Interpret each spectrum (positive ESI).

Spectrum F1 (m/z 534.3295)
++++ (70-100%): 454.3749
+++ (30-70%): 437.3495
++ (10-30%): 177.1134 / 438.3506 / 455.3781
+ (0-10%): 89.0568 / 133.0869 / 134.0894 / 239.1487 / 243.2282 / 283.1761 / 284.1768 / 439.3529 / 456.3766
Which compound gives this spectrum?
Likely formula C23H48O10S ([M+NH4]+, ion C23H52NO10S+). Elutes at 5.7 min.

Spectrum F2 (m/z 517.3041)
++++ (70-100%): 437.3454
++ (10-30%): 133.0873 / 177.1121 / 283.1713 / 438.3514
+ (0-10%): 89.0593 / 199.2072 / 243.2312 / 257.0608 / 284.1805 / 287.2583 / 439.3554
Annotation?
Likely formula C23H48O10S ([M+H]+, ion C23H49O10S+). (p = 0.89). Elutes at 5.7 min.
Ranked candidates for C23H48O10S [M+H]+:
  CCCCCCCCCCCOCCOCCOCCOCCOCCOCCOS(=O)(=O)O (in silico): 0.18
  not listed: 0.82
Fragment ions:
  89.0593 C4H9O2+
  177.1121 C8H17O4+
  243.2312 C15H31O2+
  287.2583 C17H35O3+
  437.3454 C23H49O7+ (SO3 lost)

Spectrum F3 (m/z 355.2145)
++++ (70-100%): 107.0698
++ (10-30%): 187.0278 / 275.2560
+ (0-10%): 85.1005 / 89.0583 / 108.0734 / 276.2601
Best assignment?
Likely 2-(2-dodecoxyethoxy)ethyl hydrogen sulfate, CCCCCCCCCCCCOCCOCCOS(=O)(=O)O or a close isomer (C16H34O6S, [M+H]+). (p = 0.76). Elutes at 5.7 min.
Ranked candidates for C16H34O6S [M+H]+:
  2-(2-dodecoxyethoxy)ethyl hydrogen sulfate, CCCCCCCCCCCCOCCOCCOS(=O)(=O)O: 0.76
  not listed: 0.24
Fragment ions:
  107.0698 C4H11O3+
  187.0278 C4H11O6S+ (C12H24 lost)
  275.2560 C16H35O3+ (SO3 lost)

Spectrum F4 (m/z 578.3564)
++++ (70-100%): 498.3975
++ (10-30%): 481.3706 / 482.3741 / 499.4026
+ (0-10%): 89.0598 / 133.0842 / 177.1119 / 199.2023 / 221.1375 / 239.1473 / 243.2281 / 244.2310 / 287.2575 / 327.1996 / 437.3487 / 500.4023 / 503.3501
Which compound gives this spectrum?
Ion formula probably C25H56NO11S+. Elutes at 5.7 min.

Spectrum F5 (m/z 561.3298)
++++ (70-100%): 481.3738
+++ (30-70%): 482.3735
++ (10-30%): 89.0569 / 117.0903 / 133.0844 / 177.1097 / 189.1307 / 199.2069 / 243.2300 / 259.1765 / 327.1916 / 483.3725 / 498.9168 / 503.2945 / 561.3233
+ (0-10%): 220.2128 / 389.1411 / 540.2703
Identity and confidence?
Ion formula C25H53O11S+; adduct and structure open. This scan alone may not settle the call. Elutes at 5.8 min.

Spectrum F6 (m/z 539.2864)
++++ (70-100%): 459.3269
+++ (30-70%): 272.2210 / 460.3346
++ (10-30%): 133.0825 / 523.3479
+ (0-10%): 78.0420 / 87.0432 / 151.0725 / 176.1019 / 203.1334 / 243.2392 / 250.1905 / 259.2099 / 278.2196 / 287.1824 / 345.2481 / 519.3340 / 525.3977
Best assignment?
Ion formula probably C23H48NaO10S+. This ion alone may not settle the call. Much of the strong signal is not assigned to this ion. Elutes at 5.8 min.

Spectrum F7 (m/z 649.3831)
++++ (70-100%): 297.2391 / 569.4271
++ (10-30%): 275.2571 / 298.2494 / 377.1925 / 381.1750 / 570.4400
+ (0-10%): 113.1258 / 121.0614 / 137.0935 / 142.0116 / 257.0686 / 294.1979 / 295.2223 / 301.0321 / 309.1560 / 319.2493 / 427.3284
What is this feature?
Likely formula C29H60O13S ([M+H]+, ion C29H61O13S+). Likely class: Organic sulfuric acids and derivatives. This scan alone may not settle the call. (p = 0.80). Elutes at 5.8 min.
Ranked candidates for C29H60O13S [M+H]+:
  CCCCCCCCCCCOCCOCCOCCOCCOCCOCCOCCOCCOCCOS(=O)(=O)O (in silico): 0.13
  not listed: 0.87
Fragment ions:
  257.0686 C8H17O7S+
  275.2571 C16H35O3+
  309.1560 C13H25O8+
  319.2493 C17H35O5+
  569.4271 C29H61O10+ (SO3 lost)

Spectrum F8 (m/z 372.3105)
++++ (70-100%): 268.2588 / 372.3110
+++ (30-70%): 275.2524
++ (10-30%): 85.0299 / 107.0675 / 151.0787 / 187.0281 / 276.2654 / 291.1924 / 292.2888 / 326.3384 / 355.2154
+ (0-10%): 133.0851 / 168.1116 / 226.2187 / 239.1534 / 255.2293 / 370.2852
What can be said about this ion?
Ion formula probably C21H42NO4+. This scan alone may not settle the call. Elutes at 5.8 min.

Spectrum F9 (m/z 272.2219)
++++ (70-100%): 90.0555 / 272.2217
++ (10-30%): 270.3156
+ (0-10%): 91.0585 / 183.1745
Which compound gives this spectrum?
[M+H]+ of C15H29NO3; a weak lead is N-Dodecanoyl-N-methylglycine, CCCCCCCCCCCC(=O)N(C)CC(=O)O or something close to it. (p = 0.66). Elutes at 5.8 min.
Ranked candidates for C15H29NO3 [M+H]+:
  N-Dodecanoyl-N-methylglycine, CCCCCCCCCCCC(=O)N(C)CC(=O)O: 0.66
  2-(dodecanoylamino)propanoic acid, CCCCCCCCCCCC(=O)NC(C)C(=O)O: 0.06
  not listed: 0.28
Fragment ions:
  90.0555 C3H8NO2+ (C12H22O lost)
  183.1745 C12H23O+ (C3H7NO2 lost)
  272.2217 C15H30NO3+ precursor

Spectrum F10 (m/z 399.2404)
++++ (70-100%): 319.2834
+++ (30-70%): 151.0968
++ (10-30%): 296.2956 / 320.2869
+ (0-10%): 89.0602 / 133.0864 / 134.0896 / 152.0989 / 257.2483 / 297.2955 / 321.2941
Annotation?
[M+H]+ of C18H38O7S; a weak lead is 2-[2-(2-dodecoxyethoxy)ethoxy]ethyl hydrogen sulfate, CCCCCCCCCCCCOCCOCCOCCOS(=O)(=O)O or something close to it. Likely class: Organic sulfuric acids and derivatives. (p = 0.56). Elutes at 5.8 min.
Ranked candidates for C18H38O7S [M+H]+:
  2-[2-(2-dodecoxyethoxy)ethoxy]ethyl hydrogen sulfate, CCCCCCCCCCCCOCCOCCOCCOS(=O)(=O)O: 0.56
  not listed: 0.44
Fragment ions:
  89.0602 C4H9O2+
  133.0864 C6H13O3+
  151.0968 C6H15O4+
  319.2834 C18H39O4+ (SO3 lost)

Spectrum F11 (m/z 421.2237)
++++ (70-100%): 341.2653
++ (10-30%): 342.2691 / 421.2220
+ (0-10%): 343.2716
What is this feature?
Likely 2-[2-(2-dodecoxyethoxy)ethoxy]ethyl hydrogen sulfate, CCCCCCCCCCCCOCCOCCOCCOS(=O)(=O)O or a close isomer (C18H38O7S, [M+Na]+). (p = 0.73). Elutes at 5.8 min.
Ranked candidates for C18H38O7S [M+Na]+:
  2-[2-(2-dodecoxyethoxy)ethoxy]ethyl hydrogen sulfate, CCCCCCCCCCCCOCCOCCOCCOS(=O)(=O)O: 0.73
  not listed: 0.27
Fragment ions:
  341.2653 C18H38NaO4+ (SO3 lost)
  421.2220 C18H38NaO7S+ precursor

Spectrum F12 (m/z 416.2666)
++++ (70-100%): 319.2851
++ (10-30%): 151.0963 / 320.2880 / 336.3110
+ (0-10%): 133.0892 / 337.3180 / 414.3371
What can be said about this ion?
[M+NH4]+ of C18H38O7S; a weak lead is 2-[2-(2-dodecoxyethoxy)ethoxy]ethyl hydrogen sulfate, CCCCCCCCCCCCOCCOCCOCCOS(=O)(=O)O or something close to it. (p = 0.62). Elutes at 5.8 min.
Ranked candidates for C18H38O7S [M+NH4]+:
  2-[2-(2-dodecoxyethoxy)ethoxy]ethyl hydrogen sulfate, CCCCCCCCCCCCOCCOCCOCCOS(=O)(=O)O: 0.62
  not listed: 0.38
Fragment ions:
  151.0963 C6H15O4+
  319.2851 C18H39O4+ (H3NO3S lost)

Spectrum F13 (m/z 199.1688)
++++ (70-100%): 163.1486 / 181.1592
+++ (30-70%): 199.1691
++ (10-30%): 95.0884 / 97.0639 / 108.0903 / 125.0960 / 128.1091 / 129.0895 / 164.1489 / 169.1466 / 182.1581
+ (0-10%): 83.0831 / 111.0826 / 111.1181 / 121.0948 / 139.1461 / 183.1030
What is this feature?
Likely gamma-Dodecalactone, CCCCCCCCC1CCC(=O)O1 or a close isomer (C12H22O2, [M+H]+). (p = 0.90). Elutes at 5.8 min.
Ranked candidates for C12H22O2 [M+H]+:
  5-Dodecanolide, CCCCCCCC1CCCC(=O)O1: 0.13
  gamma-Dodecalactone, CCCCCCCCC1CCC(=O)O1: 0.11
  7-Hexyloxepan-2-one, CCCCCCC1CCCCC(=O)O1: 0.08
  10-Methylundecan-4-olide, CC(C)CCCCCC1CCC(=O)O1: 0.05
  6-hexyl-5-methyloxan-2-one, CCCCCCC1OC(=O)CCC1C: 0.04
  not listed: 0.59
Fragment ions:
  97.0639 C6H9O+ (C6H14O lost)
  125.0960 C8H13O+ (C4H10O lost)
  163.1486 C12H19+ (2 H2O lost)
  181.1592 C12H21O+ (H2O lost)
  199.1691 C12H23O2+ precursor

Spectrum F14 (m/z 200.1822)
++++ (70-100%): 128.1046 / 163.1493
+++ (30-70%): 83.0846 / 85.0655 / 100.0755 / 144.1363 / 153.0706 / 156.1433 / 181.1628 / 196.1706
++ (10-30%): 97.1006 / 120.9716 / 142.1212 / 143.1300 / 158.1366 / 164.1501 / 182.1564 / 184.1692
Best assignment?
Precursor loses C3H6 to 158.1366. Elutes at 5.9 min.

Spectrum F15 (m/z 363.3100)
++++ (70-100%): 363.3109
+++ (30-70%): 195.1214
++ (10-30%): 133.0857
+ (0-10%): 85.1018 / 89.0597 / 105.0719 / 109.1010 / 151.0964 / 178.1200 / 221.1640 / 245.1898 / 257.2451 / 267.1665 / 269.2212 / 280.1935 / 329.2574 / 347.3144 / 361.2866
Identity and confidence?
[M+H]+ of C20H42O5; a weak lead is 3,6,9,12-Tetraoxatetracosan-1-ol, CCCCCCCCCCCCOCCOCCOCCOCCO or something close to it. (p = 0.57). Elutes at 5.9 min.
Ranked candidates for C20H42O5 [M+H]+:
  3,6,9,12-Tetraoxatetracosan-1-ol, CCCCCCCCCCCCOCCOCCOCCOCCO: 0.31
  not listed: 0.69
Fragment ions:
  85.1018 C6H13+
  109.1010 C8H13+
  151.0964 C6H15O4+
  195.1214 C8H19O5+ (C12H24 lost)
  363.3109 C20H43O5+ precursor

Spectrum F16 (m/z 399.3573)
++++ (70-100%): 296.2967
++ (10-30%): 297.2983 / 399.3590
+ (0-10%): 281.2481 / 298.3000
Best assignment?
Likely pendecamaine, CCCCCCCCCCCCCCCC(=O)NCCC[N+](C)(C)CC(=O)[O-] or a close isomer (C23H46N2O3, [M+H]+). (p = 0.80). Elutes at 5.9 min.
Ranked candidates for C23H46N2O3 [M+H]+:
  pendecamaine, CCCCCCCCCCCCCCCC(=O)NCCC[N+](C)(C)CC(=O)[O-]: 0.80
  not listed: 0.20
Fragment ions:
  281.2481 C18H33O2+ (C5H14N2O lost)
  296.2967 C19H38NO+ (C4H9NO2 lost)
  399.3590 C23H47N2O3+ precursor

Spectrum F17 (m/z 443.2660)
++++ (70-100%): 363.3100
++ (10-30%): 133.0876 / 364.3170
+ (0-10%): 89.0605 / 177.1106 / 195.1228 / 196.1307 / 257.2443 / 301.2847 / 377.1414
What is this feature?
Ion formula probably C20H43O8S+. This scan alone may not settle the call. (p = 0.71). Elutes at 5.9 min.
Ranked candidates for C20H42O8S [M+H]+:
  CCCCCCCCCCCCOCCOCCOCCOCCOS(=O)(=O)O: 0.24
  CCCCCCCCCCOCCOCCOCCOCCCCOS(=O)(=O)O: 0.04
  not listed: 0.72
Fragment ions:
  89.0605 C4H9O2+
  195.1228 C8H19O5+
  363.3100 C20H43O5+ (SO3 lost)

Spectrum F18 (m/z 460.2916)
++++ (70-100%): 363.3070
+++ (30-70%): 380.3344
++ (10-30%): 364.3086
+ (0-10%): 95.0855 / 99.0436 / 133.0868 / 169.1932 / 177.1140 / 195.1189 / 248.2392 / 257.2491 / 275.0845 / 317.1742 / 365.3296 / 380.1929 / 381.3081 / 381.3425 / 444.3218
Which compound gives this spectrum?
Ion formula probably C20H46NO8S+. This ion alone may not settle the call. Elutes at 5.9 min.

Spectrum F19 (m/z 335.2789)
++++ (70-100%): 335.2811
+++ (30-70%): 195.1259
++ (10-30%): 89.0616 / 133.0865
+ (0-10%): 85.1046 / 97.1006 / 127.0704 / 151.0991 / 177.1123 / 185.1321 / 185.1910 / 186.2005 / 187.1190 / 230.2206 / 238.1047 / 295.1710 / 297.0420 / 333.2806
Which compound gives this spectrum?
Ion formula C18H39O5+; adduct and structure open. This scan alone may not settle the call. Elutes at 6.0 min.

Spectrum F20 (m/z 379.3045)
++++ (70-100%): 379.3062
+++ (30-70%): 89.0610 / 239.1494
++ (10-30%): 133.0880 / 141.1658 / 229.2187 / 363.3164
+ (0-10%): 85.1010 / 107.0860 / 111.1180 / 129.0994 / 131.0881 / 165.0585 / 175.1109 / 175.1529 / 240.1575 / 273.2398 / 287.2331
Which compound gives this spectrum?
Ion formula C20H43O6+; adduct and structure open. This scan alone may not settle the call. Elutes at 6.0 min.

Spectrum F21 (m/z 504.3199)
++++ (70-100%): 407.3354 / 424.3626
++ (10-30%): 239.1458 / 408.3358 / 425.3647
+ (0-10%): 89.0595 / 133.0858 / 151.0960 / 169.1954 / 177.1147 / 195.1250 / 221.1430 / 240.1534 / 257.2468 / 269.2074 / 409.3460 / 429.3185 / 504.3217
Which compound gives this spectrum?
[M+NH4]+ of C22H46O9S; a weak lead is C12-alkyl-5-ethoxy-sulfate, CCCCCCCCCCCCOCCOCCOCCOCCOCCOS(=O)(=O)O or something close to it. Elutes at 6.0 min.

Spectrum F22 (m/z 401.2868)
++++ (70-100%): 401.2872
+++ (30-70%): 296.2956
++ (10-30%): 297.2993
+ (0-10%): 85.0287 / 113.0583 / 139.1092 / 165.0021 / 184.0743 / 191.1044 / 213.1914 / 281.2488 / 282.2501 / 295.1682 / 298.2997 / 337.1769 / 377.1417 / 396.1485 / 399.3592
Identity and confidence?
Ion formula probably C20H42NaO6+. This ion alone may not settle the call. Elutes at 6.0 min.

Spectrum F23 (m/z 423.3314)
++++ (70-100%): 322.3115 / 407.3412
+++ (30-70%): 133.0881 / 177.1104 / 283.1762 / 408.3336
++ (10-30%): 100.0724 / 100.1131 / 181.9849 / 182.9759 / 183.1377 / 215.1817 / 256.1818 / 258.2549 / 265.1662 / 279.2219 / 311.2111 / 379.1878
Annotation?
Ion formula probably C22H47O7+. This scan alone may not settle the call. Much of the strong signal is not assigned to this ion. Elutes at 6.0 min.

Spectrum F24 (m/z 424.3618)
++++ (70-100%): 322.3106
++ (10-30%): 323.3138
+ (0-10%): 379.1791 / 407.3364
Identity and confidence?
Ion formula probably C22H50NO6+. This ion alone may not settle the call. (p = 0.80). Elutes at 6.0 min.
Fragment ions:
  322.3106 C21H40NO+ (CH10O5 lost)
  407.3364 C22H47O6+ (NH3 lost)

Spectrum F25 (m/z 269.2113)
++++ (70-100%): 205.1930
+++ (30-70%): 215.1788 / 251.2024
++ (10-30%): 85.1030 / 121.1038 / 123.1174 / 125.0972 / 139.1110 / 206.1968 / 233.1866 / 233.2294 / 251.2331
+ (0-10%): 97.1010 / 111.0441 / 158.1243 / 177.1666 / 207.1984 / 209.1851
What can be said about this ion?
Ion formula C16H29O3+; adduct and structure open. Much of the strong signal is not assigned to this ion. Elutes at 6.0 min.

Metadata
Organism or sample type: Homo sapiens
MS platform: maXis
Preparation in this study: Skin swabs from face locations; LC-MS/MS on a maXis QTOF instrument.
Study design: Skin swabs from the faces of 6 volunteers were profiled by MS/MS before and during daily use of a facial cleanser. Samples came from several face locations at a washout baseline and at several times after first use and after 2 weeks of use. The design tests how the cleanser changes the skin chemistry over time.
Material: facial skin swab
Treatment: Colgate facial cleanser
Time: day 14, 84 hours after use
Title: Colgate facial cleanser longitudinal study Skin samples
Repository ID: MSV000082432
